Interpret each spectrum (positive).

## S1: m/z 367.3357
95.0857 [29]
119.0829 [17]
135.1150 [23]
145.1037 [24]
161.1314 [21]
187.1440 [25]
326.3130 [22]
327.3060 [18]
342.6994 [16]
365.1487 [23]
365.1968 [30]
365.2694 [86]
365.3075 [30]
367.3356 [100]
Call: Ion formula probably C27H43+. This scan alone may not settle the call. Some main peaks are unassigned, so the spectrum may be mixed. RT = 10.7 min

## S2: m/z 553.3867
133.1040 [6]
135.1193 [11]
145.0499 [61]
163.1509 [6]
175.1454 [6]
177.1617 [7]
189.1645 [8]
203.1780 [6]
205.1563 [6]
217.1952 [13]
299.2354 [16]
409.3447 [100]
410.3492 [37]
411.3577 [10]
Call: Ion formula probably C35H53O5+. This scan alone may not settle the call. Estimated probability 0.89. RT = 10.8 min.
Assigned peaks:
- 145.0499 C6H9O4+
- 189.1645 C14H21+
- 217.1952 C16H25+
- 409.3447 C29H45O+

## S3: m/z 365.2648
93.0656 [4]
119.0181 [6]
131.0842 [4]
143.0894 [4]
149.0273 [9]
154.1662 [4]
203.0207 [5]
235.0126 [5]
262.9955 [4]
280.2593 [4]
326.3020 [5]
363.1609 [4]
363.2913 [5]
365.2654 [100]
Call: Ion formula probably C20H38NaO4+. Another ion of the same compound would help confirm this. RT = 10.8 min

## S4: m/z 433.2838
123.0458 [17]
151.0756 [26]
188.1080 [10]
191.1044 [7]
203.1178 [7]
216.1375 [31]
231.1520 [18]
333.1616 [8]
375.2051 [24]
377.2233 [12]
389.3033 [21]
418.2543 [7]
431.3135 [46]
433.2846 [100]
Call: C28H37N2O2+; most likely C28H36N2O2 as [M+H]+. No structure assigned. RT = 10.8 min

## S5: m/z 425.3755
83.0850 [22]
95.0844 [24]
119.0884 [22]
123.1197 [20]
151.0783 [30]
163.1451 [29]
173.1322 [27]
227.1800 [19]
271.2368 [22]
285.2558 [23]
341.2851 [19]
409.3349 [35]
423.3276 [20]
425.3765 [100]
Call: Ion formula probably C30H49O+. This scan alone may not settle the call. Some main peaks are unassigned, so the spectrum may be mixed. RT = 10.8 min

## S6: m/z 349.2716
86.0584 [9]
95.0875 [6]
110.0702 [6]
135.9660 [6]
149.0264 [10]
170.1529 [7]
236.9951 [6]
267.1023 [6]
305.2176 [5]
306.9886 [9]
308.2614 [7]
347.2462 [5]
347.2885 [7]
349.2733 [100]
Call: Ion formula probably C20H38NaO3+. Another ion of the same compound would help confirm this. RT = 10.9 min

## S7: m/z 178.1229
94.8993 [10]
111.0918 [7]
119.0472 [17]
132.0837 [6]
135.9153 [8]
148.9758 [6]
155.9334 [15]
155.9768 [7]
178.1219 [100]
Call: Ion formula probably C11H16NO+. This scan alone may not settle the call. RT = 10.9 min

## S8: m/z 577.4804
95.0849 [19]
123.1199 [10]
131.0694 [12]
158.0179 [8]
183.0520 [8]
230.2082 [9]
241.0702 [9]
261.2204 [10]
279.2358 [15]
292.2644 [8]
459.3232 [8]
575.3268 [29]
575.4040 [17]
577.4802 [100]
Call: Ion formula probably C36H65O5+. This scan alone may not settle the call. RT = 10.9 min

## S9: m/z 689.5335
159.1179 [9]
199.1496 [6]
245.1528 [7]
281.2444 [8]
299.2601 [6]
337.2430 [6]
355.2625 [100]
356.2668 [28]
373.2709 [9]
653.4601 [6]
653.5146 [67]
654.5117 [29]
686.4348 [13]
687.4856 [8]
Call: Composition C42H73O7+; not identified further. This scan alone may not settle the call. Estimated probability 0.94. RT = 10.9 min.
Assigned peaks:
- 159.1179 C12H15+
- 245.1528 C16H21O2+
- 355.2625 C24H35O2+
- 653.5146 C42H69O5+ (2 H2O lost)

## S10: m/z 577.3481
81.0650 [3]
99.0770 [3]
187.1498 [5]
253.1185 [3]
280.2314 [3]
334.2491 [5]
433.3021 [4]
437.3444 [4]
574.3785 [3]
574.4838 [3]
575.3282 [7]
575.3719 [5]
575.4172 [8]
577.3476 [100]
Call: Ion formula probably C34H50NaO6+. Another ion of the same compound would help confirm this. RT = 10.9 min

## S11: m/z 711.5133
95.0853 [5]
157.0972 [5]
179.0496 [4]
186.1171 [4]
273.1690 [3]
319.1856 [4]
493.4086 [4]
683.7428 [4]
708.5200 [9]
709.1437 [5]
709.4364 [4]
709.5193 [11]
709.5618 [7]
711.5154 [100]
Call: Ion formula probably C42H72NaO7+. Another ion of the same compound would help confirm this. RT = 10.9 min

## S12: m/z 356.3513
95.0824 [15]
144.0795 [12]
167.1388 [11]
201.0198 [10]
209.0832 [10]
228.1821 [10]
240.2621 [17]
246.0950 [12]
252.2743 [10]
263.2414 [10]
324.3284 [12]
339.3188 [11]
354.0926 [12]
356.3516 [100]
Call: Ion formula probably C22H46NO2+. RT = 10.9 min

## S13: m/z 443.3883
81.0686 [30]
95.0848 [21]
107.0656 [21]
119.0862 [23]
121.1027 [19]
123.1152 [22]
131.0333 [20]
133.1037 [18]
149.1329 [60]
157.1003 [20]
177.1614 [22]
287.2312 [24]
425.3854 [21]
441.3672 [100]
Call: Ion formula probably C30H51O2+. Some main peaks are unassigned, so the spectrum may be mixed. RT = 11.0 min

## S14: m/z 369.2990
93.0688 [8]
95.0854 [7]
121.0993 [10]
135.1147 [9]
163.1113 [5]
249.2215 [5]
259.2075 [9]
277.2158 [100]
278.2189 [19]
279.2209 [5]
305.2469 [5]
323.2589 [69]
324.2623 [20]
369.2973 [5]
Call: Ion formula probably C22H41O4+. This scan alone may not settle the call. Some main peaks are unassigned, so the spectrum may be mixed. RT = 11.0 min

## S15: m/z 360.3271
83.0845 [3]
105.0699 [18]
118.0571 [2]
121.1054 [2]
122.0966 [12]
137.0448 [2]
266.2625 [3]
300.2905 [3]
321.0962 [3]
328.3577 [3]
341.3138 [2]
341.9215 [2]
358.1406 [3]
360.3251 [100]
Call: [M+H]+ of C24H41NO; a weak lead is C16 0 N-Acyl 2-phenylethylamine, CCCCCCCCCCCCCCCC(=O)NCCc1ccccc1 or something close to it. RT = 11.0 min

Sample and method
Species: Mus musculus
Acquired on: maXis
Study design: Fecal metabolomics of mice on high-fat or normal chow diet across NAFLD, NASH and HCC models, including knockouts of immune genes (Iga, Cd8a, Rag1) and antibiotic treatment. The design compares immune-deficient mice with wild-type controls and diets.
Time: 2-3 months
Antibiotics: none
Health: TGFbrko
Strain: FVB
Method: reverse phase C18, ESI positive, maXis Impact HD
Material: feces
Treatment: normal chow diet
Extract: ethanol-water (9:1)
Dataset: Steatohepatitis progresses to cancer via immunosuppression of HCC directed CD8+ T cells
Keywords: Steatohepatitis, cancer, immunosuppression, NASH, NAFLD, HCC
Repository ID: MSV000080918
